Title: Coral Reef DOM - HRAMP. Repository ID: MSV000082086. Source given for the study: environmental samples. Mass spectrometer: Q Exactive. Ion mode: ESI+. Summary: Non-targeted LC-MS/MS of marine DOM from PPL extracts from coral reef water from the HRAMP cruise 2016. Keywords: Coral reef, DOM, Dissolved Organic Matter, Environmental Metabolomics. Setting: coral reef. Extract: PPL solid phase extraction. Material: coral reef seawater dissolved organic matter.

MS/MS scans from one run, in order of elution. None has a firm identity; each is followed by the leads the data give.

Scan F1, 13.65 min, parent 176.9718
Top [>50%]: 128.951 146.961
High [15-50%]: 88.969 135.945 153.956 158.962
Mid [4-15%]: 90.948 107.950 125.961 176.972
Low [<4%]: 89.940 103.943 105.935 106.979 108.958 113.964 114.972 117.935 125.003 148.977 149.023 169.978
Reads as inorganic or metal-containing ion. Confidence 0.80.

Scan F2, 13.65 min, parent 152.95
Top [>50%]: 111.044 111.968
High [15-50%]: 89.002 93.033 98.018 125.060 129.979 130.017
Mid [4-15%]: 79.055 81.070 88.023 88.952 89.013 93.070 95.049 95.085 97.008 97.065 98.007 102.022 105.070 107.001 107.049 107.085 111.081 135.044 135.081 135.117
Formula: undetermined. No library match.

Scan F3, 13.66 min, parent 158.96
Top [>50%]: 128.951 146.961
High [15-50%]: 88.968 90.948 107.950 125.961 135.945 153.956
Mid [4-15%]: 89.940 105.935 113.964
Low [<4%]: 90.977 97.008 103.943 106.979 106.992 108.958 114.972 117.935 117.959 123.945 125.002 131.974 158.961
Reads as inorganic or metal-containing ion. Confidence 0.80.
